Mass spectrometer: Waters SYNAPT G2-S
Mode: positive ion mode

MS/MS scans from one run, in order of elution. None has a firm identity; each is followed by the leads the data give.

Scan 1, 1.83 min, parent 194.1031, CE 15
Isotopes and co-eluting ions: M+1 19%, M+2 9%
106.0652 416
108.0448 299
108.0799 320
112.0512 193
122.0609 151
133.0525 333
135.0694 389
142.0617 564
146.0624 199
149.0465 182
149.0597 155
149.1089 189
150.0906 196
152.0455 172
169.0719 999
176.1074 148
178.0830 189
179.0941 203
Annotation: Tentative composition C8H12N5O+. This scan alone may not settle the call. Some main peaks are unassigned, so the spectrum may be mixed.

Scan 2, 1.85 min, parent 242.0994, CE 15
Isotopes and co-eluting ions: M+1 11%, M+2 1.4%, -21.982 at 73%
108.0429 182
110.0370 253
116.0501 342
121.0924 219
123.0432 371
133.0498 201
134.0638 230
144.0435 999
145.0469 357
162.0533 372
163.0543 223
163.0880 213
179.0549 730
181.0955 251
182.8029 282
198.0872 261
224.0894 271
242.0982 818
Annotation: Ion formula C9H17NNaO5+; adduct and structure open. Another ion of the same compound would help confirm this.

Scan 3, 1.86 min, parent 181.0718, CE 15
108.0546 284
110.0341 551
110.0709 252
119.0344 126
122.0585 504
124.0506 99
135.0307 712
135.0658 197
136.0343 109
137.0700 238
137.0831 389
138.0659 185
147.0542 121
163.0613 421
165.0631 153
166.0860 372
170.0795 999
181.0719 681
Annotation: C7H9N4O2+; most likely C7H8N4O2 as [M+H]+. No structure assigned.
Fragment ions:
108.0546: C5H6N3+ (C2H3NO2 lost)
110.0341: C4H4N3O+ (C3H5NO lost)
110.0709: C5H8N3+ (C2HNO2 lost)
119.0344: C5H3N4+ (C2H6O2 lost)
124.0506: C5H6N3O+ (C2H3NO lost)
135.0307: C5H3N4O+ (C2H6O lost)
135.0658: C6H7N4+ (CH2O2 lost)
137.0831: C6H9N4+ (CO2 lost)
138.0659: C6H8N3O+ (HNCO lost)
163.0613: C7H7N4O+ (H2O lost)
181.0719: C7H9N4O2+ (precursor)
Chance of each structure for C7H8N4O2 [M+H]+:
Theobromine, Cn1cnc2c1c(=O)[nH]c(=O)n2C: 16%
Theophylline, Cn1c(=O)c2[nH]cnc2n(C)c1=O: 3%
none of these: 81%

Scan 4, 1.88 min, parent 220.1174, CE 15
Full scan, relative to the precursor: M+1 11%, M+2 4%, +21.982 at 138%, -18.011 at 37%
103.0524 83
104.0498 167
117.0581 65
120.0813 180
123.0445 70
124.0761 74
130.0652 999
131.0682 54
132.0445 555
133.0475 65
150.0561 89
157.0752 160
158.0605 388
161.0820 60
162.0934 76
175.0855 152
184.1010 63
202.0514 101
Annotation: Likely pantothenic acid, CC(C)(CO)C(O)C(=O)NCCC(=O)O (C9H17NO5, [M+H]+).
Fragment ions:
104.0498: C7H6N+
120.0813: C8H10N+
123.0445: C7H7O2+ (C2H11NO3 lost)
124.0761: C7H10NO+ (C2H8O4 lost)
130.0652: C9H8N+ (H10O5 lost)
132.0445: C8H6NO+ (CH12O4 lost)
150.0561: C8H8NO2+ (CH10O3 lost)
161.0820: C7H13O4+ (C2H5NO lost)
Chance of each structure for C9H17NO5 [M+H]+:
pantothenic acid, CC(C)(CO)C(O)C(=O)NCCC(=O)O: 76%
3-[(2,4-dihydroxy-4-methylpentanoyl)amino]propanoic acid, CC(C)(O)CC(O)C(=O)NCCC(=O)O: 3%
none of these: 21%

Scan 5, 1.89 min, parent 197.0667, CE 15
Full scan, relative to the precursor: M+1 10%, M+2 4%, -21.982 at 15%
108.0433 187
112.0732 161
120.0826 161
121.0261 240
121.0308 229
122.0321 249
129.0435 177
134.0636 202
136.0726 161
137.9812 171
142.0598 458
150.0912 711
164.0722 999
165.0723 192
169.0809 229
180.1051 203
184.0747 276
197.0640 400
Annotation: Ion formula C7H9N4O3+; adduct and structure open. This scan alone may not settle the call. Some main peaks are unassigned, so the spectrum may be mixed.

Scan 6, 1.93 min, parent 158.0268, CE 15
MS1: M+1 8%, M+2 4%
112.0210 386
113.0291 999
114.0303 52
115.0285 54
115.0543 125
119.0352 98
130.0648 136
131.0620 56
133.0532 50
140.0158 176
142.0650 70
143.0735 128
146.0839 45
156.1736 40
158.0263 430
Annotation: C6H8NO2S+; most likely C6H7NO2S as [M+H]+. No structure assigned. This scan alone may not settle the call.
Fragment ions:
112.0210: C5H6NS+ (CH2O2 lost)
140.0158: C6H6NOS+ (H2O lost)
158.0263: C6H8NO2S+ (precursor)
Chance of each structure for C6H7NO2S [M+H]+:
Cc1ncsc1CC(=O)O: 16%
none of these: 84%

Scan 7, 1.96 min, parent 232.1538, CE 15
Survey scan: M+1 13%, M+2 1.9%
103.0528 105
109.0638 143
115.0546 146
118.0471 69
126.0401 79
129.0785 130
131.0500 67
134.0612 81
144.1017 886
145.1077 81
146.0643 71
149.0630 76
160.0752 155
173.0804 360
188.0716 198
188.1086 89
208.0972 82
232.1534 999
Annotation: Tentative composition C11H22NO4+.
Fragment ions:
109.0638: C7H9O+
115.0546: C9H7+
134.0612: C8H8NO+ (C3H14O3 lost)
144.1017: C7H14NO2+ (C4H8O2 lost)
173.0804: C8H13O4+ (C3H9N lost)
232.1534: C11H22NO4+ (precursor)

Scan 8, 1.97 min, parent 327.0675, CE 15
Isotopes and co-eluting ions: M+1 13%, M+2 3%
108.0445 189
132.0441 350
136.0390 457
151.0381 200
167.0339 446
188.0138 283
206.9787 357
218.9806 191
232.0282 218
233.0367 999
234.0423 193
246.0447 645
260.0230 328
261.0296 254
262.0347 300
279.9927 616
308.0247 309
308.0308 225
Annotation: Reads as calcium adduct ion (CaC12H19N2O4S+).

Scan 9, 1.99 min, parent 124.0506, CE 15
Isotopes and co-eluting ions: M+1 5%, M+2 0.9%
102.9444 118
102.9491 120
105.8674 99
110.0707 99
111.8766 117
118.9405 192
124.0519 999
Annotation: Tentative composition C5H6N3O+. May be an in-source fragment.

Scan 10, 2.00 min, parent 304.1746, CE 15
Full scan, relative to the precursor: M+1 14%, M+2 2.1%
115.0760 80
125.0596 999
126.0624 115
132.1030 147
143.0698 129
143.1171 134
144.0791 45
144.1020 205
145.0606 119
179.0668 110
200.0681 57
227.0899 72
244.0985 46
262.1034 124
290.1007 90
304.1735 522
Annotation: A weak lead: CAR 7:1;O2, C14H25NO6, [M+H]+. This scan alone may not settle the call.
Fragment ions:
115.0760: C6H11O2+
125.0596: C7H9O2+
132.1030: C6H14NO2+
143.0698: C7H11O3+
144.1020: C7H14NO2+
227.0899: C11H15O5+ (C3H11NO lost)
304.1735: C14H26NO6+ (precursor)

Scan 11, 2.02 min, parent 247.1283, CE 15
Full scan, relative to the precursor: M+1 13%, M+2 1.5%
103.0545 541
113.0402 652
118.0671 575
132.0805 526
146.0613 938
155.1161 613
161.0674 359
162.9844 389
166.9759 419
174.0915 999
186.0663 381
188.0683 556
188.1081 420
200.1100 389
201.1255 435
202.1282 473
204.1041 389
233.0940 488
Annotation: Tentative composition C10H19N2O5+. This scan alone may not settle the call. Some main peaks are unassigned, so the spectrum may be mixed.

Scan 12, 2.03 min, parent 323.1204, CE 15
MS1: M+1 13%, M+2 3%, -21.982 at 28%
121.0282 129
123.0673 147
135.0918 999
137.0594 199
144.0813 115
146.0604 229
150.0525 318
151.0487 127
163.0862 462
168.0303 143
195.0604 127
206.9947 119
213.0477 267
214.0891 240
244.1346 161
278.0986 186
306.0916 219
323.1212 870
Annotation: Mass differences fit CH3NO to 278.0986. Low-mass fragments fit 144.0813 C10H10N+.

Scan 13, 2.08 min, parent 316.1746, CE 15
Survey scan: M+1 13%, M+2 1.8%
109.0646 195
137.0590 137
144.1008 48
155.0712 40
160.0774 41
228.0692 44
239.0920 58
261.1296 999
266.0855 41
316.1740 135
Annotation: Tentative composition C15H26NO6+. Some main peaks are unassigned, so the spectrum may be mixed.

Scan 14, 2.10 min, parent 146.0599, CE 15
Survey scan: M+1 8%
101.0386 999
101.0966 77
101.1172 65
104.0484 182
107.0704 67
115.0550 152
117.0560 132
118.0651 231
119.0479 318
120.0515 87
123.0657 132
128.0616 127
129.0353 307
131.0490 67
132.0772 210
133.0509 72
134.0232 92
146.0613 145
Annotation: Ion formula C9H8NO+; adduct and structure open. This scan alone may not settle the call.
Fragment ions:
101.0386: C8H5+ (CH3NO lost)
104.0484: C7H6N+ (C2H2O lost)
118.0651: C8H8N+ (CO lost)
119.0479: C8H7O+ (HCN lost)
146.0613: C9H8NO+ (precursor)

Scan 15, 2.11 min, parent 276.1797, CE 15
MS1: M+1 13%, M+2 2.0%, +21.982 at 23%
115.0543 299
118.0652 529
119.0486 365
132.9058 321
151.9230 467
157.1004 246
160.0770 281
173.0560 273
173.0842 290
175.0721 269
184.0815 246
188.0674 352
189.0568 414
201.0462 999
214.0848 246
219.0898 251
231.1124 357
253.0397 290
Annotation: Low-mass fragments fit 118.0652 C8H8N+, 115.0543 C9H7+.

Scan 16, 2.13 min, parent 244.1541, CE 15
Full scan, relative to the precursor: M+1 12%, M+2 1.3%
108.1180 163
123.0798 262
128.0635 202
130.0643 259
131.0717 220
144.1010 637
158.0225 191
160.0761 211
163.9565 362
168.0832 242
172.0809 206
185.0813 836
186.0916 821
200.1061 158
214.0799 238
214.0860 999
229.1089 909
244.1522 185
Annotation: Tentative composition C12H22NO4+. This scan alone may not settle the call. Some main peaks are unassigned, so the spectrum may be mixed.

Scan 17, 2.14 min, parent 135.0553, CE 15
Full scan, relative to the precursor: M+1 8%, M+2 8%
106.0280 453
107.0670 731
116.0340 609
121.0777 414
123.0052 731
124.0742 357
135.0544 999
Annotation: Ion formula C7H7N2O+; adduct and structure open. This scan alone may not settle the call. Some main peaks are unassigned, so the spectrum may be mixed.

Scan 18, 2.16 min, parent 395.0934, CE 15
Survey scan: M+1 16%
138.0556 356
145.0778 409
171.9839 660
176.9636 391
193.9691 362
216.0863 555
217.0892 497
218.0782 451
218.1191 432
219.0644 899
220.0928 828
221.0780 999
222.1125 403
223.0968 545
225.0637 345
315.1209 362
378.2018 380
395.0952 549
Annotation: Tentative composition C16H20NaO10+. This scan alone may not settle the call.

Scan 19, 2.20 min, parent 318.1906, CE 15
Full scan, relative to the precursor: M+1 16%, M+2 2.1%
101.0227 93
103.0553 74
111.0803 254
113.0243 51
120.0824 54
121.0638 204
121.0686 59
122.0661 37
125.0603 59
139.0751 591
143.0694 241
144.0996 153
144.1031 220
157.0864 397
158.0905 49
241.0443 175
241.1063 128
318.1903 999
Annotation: Likely the lipid CAR 8:1;O2 (C15H27NO6, [M+H]+).
Fragment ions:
101.0227: C4H5O3+
103.0553: C8H7+
111.0803: C7H11O+
113.0243: C5H5O3+
121.0638: C8H9O+
125.0603: C7H9O2+
139.0751: C8H11O2+
143.0694: C7H11O3+
144.1031: C7H14NO2+
157.0864: C8H13O3+
241.1063: C12H17O5+ (C3H11NO lost)
318.1903: C15H28NO6+ (precursor)

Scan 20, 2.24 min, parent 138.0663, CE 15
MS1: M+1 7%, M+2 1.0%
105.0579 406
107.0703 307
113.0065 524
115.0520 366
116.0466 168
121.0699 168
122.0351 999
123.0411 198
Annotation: Ion formula C6H8N3O+; adduct and structure open. This scan alone may not settle the call.

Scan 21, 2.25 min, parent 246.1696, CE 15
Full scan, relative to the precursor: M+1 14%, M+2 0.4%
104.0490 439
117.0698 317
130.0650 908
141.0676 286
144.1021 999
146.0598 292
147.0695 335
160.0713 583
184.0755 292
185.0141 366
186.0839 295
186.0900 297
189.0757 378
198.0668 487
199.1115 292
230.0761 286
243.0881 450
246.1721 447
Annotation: Tentative composition C12H24NO4+. This scan alone may not settle the call. Some main peaks are unassigned, so the spectrum may be mixed.

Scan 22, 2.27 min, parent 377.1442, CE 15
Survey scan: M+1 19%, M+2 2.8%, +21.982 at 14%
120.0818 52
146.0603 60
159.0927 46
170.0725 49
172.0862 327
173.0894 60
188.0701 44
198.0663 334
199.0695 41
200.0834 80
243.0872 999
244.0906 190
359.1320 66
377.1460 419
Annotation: Likely Riboflavin, Cc1cc2nc3c(=O)[nH]c(=O)nc-3n(CC(O)C(O)C(O)CO)c2cc1C (C17H20N4O6, [M+H]+). Likely class: Pteridines and derivatives.
Fragment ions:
120.0818: C8H10N+
146.0603: C9H8NO+
159.0927: C10H11N2+
172.0862: C10H10N3+
188.0701: C11H10NO2+
198.0663: C11H8N3O+
377.1460: C17H21N4O6+ (precursor)
Chance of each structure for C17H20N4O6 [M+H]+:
Riboflavin, Cc1cc2nc3c(=O)[nH]c(=O)nc-3n(CC(O)C(O)C(O)CO)c2cc1C: 87%
none of these: 13%

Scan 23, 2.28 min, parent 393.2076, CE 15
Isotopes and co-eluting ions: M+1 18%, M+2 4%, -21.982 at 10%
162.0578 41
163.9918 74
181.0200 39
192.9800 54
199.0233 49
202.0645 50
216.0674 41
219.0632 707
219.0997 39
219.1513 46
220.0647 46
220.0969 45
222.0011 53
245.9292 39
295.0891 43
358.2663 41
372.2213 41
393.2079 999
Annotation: Tentative composition C16H34NaO9+. Another ion of the same compound would help confirm this.

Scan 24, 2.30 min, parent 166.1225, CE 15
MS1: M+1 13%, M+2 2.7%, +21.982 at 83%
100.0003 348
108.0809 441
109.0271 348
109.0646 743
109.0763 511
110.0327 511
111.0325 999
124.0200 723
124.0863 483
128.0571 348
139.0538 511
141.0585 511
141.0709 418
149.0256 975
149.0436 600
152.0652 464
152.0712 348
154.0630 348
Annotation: Tentative composition C10H16NO+. This scan alone may not settle the call. Some main peaks are unassigned, so the spectrum may be mixed.

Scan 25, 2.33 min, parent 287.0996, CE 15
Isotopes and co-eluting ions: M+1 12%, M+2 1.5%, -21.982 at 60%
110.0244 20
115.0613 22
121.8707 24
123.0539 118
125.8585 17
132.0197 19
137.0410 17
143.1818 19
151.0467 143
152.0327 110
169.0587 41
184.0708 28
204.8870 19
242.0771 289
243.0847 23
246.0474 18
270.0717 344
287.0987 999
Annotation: [M+Na]+ of C13H16N2O4; a weak lead is Phenylacetylglutamine, NC(=O)CCC(NC(=O)Cc1ccccc1)C(=O)O or something close to it. Likely class: Carboxylic acids and derivatives.
Fragment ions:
110.0244: C5H4NO2+
123.0539: C4H8N2NaO+
151.0467: C5H8N2NaO2+
152.0327: C5H7NNaO3+
169.0587: C5H10N2NaO3+
242.0771: C12H13NNaO3+ (CH3NO lost)
270.0717: C13H13NNaO4+ (NH3 lost)
287.0987: C13H16N2NaO4+ (precursor)
Chance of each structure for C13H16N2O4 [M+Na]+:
Phenylacetylglutamine, NC(=O)CCC(NC(=O)Cc1ccccc1)C(=O)O: 32%
Phenylacetylisoglutamine, NC(=O)C(CCC(=O)O)NC(=O)Cc1ccccc1: 6%
none of these: 62%
